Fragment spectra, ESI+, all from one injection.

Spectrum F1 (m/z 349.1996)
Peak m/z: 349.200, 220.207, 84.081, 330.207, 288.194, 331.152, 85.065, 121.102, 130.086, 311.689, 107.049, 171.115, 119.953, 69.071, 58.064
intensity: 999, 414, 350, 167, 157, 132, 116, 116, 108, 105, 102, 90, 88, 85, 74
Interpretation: Small ions: 130.086 C6H12NO2+, 121.102 C9H13+, 107.049 C7H7O+, 85.065 C5H9O+, 84.081 C5H10N+, 69.071 C5H9+. Possible markers: 84.081 (lysine or pipecolate immonium). Observed at 3.8 min.

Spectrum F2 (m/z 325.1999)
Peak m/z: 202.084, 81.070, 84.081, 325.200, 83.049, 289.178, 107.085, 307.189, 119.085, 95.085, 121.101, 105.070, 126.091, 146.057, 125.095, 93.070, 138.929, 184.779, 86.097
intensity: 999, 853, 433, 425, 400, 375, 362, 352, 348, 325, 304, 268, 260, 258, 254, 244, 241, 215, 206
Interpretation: Losses from the precursor: H2O to 307.189, 2 H2O to 289.178. Small ions: 121.101 C9H13+, 119.085 C9H11+, 107.085 C8H11+, 105.070 C8H9+, 95.085 C7H11+, 93.070 C7H9+, 86.097 C5H12N+, 84.081 C5H10N+, 83.049 C5H7O+, 81.070 C6H9+. Possible markers: 86.097 (leucine or isoleucine immonium), 84.081 (lysine or pipecolate immonium). Observed at 3.6 min.

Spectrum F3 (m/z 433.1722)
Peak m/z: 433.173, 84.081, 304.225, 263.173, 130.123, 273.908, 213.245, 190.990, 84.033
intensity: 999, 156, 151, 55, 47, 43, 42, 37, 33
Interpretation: Ion formula probably C23H26N2NaO5+. A better scan would help confirm this. Observed at 3.6 min.

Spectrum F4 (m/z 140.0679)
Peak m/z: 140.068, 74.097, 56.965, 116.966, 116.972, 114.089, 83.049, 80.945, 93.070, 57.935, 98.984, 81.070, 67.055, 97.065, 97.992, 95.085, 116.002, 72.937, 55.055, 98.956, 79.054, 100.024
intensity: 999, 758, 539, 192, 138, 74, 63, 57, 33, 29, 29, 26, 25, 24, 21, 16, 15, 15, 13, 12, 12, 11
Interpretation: Ion formula probably C5H11NNaO2+. This spectrum alone may not be enough to confirm it. Much of the strong signal is not assigned to this ion. Observed at 3.8 min.

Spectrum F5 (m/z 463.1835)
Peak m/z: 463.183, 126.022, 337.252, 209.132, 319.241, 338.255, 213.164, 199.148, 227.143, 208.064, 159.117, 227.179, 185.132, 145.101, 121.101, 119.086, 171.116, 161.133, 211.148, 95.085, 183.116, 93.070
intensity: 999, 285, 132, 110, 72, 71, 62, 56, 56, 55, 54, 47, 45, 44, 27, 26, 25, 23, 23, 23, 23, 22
label: C24H28N2NaO6+ precursor, -, -, C16H17+, -, -, C16H21+, C15H19+, C16H19O+, C13H8N2O+•, C12H15+, C17H23+, C14H17+, C11H13+, C9H13+, C9H11+, C13H15+, C12H17+, C16H19+, C7H11+, C14H15+, C7H9+
Interpretation: Likely Diferuloyl putrescine, COc1cc(C=CC(=O)NCCCCNC(=O)C=Cc2ccc(O)c(OC)c2)ccc1O (C24H28N2O6, [M+Na]+). Another ion of the same compound would help confirm this. Confidence 0.89. Observed at 3.7 min.

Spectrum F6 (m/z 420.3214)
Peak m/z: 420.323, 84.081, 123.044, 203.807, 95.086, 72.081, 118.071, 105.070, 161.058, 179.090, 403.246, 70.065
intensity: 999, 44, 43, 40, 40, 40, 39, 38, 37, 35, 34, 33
label: C24H42N3O3+ precursor, C5H10N+, C7H7O2+, -, C7H11+, C4H10N+, -, C8H9+, C8H7N3O+•, -, -, C4H8N+
Interpretation: Ion formula probably C24H42N3O3+. A better scan would help confirm this. Confidence 0.73. Observed at 3.8 min.

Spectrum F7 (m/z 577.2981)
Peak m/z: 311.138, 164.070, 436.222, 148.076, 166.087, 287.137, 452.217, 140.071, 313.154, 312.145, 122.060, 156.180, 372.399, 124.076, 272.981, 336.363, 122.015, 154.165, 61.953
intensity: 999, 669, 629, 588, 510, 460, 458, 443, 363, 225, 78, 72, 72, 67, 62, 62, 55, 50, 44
label: C18H19N2O3+, C9H10NO2+, C25H30N3O4+, C9H10NO+, C9H12NO2+, C13H21NO6+•, C25H30N3O5+, C7H10NO2+, C18H21N2O3+, C15H22NO6+, C7H8NO+, -, -, C7H10NO+, -, -, -, -, -
Interpretation: Ion formula probably C32H41N4O6+. Confidence 0.58. Observed at 3.7 min.

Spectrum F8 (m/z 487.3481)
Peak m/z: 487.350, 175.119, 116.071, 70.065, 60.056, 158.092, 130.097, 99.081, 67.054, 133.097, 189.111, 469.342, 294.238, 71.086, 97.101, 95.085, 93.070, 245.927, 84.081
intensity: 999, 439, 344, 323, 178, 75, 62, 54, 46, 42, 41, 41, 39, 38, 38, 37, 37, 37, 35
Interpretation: Small ions: 158.092 C6H12N3O2+, 133.097 C5H13N2O2+, 130.097 C5H12N3O+, 116.071 C5H10NO2+, 99.081 C6H11O+, 97.101 C7H13+, 95.085 C7H11+, 93.070 C7H9+, 84.081 C5H10N+, 71.086 C5H11+, 70.065 C4H8N+, 67.054 C5H7+. Possible markers: 70.065 (proline immonium). Candidate ion formulas, none certain: C24H47N4O6+ (score 0.26, explains 92%). Observed at 3.5 min.

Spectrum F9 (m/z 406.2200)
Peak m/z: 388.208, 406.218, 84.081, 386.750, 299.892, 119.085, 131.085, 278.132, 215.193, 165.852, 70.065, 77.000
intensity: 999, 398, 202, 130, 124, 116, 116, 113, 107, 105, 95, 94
label: C20H31NNaO5+, C20H33NNaO6+ precursor, C5H10N+, -, -, C9H11+, C10H11+, -, -, -, C4H8N+, C3H2NaO+
Interpretation: Ion formula probably C20H33NNaO6+. A better scan would help confirm this. Confidence 0.68. Observed at 3.7 min.

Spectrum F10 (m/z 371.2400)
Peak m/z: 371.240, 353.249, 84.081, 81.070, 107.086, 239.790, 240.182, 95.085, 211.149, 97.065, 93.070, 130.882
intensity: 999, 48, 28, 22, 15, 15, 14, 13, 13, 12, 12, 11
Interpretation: Small ions: 107.086 C8H11+, 97.065 C6H9O+, 95.085 C7H11+, 93.070 C7H9+, 84.081 C5H10N+, 81.070 C6H9+. Possible markers: 84.081 (lysine or pipecolate immonium). Observed at 3.4 min.

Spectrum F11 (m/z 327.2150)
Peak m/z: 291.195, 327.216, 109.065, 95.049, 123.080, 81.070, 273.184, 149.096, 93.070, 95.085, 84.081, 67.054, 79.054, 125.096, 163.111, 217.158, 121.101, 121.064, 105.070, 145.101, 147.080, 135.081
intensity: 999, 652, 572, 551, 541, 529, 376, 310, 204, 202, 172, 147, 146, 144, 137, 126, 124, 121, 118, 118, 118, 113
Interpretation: Losses from the precursor: 2 H2O to 291.195, 3 H2O to 273.184. Small ions: 163.111 C11H15O+, 149.096 C10H13O+, 145.101 C11H13+, 135.081 C9H11O+, 125.096 C8H13O+, 123.080 C8H11O+, 121.101 C9H13+, 109.065 C7H9O+, 105.070 C8H9+, 95.085 C7H11+, 95.049 C6H7O+, 93.070 C7H9+, 84.081 C5H10N+, 81.070 C6H9+, 79.054 C6H7+, 67.054 C5H7+. Possible markers: 84.081 (lysine or pipecolate immonium). Observed at 3.7 min.

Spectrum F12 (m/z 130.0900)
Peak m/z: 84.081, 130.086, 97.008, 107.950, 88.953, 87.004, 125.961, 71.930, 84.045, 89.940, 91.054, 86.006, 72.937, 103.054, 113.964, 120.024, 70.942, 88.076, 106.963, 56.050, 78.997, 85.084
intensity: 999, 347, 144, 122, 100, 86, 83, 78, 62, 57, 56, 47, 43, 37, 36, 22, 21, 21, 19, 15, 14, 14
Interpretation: Unknown. Observed at 3.6 min.

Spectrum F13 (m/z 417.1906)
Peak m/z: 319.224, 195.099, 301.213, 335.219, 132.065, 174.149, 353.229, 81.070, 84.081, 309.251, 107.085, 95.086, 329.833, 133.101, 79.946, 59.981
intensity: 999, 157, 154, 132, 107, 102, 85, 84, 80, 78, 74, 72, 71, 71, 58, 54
label: C18H32NaO3+, C9H16NaO3+, -, C18H32NaO4+, -, -, C18H34NaO5+, C6H9+, -, -, C8H11+, C7H11+, -, C10H13+, -, -
Interpretation: Ion C18H34NaO7S+, likely [M+Na]+ of C18H34O7S; structure open. A better scan would help confirm this. Confidence 0.72. Observed at 3.8 min.

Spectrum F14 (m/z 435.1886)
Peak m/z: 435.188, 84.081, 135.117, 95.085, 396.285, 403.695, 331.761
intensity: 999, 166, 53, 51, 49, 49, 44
label: C23H28N2NaO5+ precursor, C5H10N+, C10H15+, C7H11+, -, -, -
Interpretation: Ion formula probably C23H28N2NaO5+. A better scan would help confirm this. Confidence 0.69. Observed at 3.6 min.
Structure candidates for C23H28N2O5 [M+Na]+, most likely first: 11% CCOc1cccc(C(O)=C2C(=O)C(=O)N(CCCN(C)C)C2c2ccc(C)o2)c1; 4% CCCOc1ccc(C(O)=C2C(=O)C(=O)N(CCCN(C)C)C2c2ccco2)cc1; 4% CC(C)Oc1ccc(C(O)=C2C(=O)C(=O)N(CCCN(C)C)C2c2ccco2)cc1; 81% other

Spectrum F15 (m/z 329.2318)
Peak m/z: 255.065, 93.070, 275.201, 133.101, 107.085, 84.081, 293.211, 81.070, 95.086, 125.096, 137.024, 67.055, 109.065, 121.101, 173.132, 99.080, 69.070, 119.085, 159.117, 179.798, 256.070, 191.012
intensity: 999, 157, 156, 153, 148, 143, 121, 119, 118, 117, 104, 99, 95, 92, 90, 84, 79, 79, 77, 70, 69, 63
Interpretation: Losses from the precursor: 2 H2O to 293.211, 3 H2O to 275.201. Small ions: 159.117 C12H15+, 125.096 C8H13O+, 121.101 C9H13+, 119.085 C9H11+, 109.065 C7H9O+, 107.085 C8H11+, 99.080 C6H11O+, 95.086 C7H11+, 93.070 C7H9+, 84.081 C5H10N+, 81.070 C6H9+, 69.070 C5H9+, 67.055 C5H7+. Observed at 3.6 min.

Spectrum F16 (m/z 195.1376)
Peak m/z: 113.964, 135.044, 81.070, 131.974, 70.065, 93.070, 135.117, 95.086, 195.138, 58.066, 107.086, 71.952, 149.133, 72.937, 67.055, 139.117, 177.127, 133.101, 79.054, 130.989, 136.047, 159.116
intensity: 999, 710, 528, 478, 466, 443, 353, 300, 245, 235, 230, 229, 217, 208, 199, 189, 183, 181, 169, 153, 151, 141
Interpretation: Losses from the precursor: H2O to 177.127, 2 H2O to 159.116, CH2O2 to 149.133, C2H4O2 to 135.117. Small ions: 149.133 C11H17+, 135.117 C10H15+, 133.101 C10H13+, 107.086 C8H11+, 95.086 C7H11+, 93.070 C7H9+, 81.070 C6H9+, 79.054 C6H7+, 67.055 C5H7+, 58.066 C3H8N+. Observed at 3.5 min.

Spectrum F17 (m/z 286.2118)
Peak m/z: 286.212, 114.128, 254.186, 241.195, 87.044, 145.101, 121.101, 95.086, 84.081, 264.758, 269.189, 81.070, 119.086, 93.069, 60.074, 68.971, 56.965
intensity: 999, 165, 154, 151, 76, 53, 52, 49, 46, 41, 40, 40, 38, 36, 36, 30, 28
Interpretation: Losses from the precursor: CH4O to 254.186. Small ions: 121.101 C9H13+, 114.128 C7H16N+, 95.086 C7H11+, 93.069 C7H9+, 87.044 C4H7O2+, 84.081 C5H10N+, 81.070 C6H9+. Possible markers: 84.081 (lysine or pipecolate immonium). Observed at 3.7 min.

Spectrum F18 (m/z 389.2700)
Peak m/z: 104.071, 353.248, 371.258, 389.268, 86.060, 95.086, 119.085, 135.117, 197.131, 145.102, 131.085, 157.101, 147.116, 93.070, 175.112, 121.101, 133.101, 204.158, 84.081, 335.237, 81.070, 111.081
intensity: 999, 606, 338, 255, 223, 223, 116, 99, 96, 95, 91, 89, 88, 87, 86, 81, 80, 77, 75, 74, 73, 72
label: -, C24H33O2+, C24H35O3+, C24H37O4+ precursor, -, C7H11+, C9H11+, C10H15+, -, C11H13+, C10H11+, C12H13+, C11H15+, C7H9+, C12H15O+, C9H13+, C10H13+, -, -, C24H31O+, C6H9+, C7H11O+
Interpretation: Ion formula probably C24H37O4+. Likely class: Steroids and steroid derivatives. Confidence 0.76. Observed at 3.8 min.

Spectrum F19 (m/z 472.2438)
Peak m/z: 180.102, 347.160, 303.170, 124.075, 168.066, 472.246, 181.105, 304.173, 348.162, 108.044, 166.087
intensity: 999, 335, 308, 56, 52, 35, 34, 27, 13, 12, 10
label: C10H14NO2+, C18H23N2O5+, C17H23N2O3+, C7H10NO+, C8H10NO3+, C25H34N3O6+ precursor, -, -, -, -, -
Interpretation: Ion formula probably C25H34N3O6+. Another ion of the same compound would help confirm this. Confidence 0.81. Observed at 3.8 min.

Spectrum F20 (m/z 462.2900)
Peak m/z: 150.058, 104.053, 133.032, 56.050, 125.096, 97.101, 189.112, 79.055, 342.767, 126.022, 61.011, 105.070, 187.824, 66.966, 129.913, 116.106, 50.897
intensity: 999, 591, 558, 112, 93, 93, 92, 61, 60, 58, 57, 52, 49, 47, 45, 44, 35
label: C5H12NO2S+, C4H10NS+, C5H9O2S+, C3H6N+, C8H13O+, C7H13+, C9H17O4+, C6H7+, -, C2H8NO3S+, C2H5S+, C8H9+, -, -, -, -, -
Interpretation: Ion formula probably C23H44NO6S+. Confidence 0.72. Observed at 3.5 min.

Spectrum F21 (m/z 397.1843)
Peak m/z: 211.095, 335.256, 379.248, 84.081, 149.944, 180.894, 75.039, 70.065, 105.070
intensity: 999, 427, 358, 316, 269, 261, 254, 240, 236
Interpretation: Small ions: 105.070 C8H9+, 84.081 C5H10N+, 70.065 C4H8N+. Possible markers: 84.081 (lysine or pipecolate immonium), 70.065 (proline immonium). Observed at 3.7 min.

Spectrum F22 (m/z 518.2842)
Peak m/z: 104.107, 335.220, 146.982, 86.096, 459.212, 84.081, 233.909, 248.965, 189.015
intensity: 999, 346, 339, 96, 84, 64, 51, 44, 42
label: C5H14NO+, C18H32NaO4+, C2H5NaO4P+, C5H12N+, C20H37NaO8P+, C5H10N+, -, -, -
Interpretation: Ion C23H46NNaO8P+, likely [M+Na]+ of C23H46NO8P; structure open. Confidence 0.81. Observed at 3.8 min.

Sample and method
Organism: Mus musculus
Acquired on: Q Exactive
This injection: extract: methanol-water (1:1); sleep: ad libitum; treatment: MV; time: post stress; method: C18 reverse phase, positive mode, Q Exactive; latitude and longitude as deposited: 42.06 N, 87.67 W; material: stool; strain: C57BL/6N
Project: ONR Primary - Stool
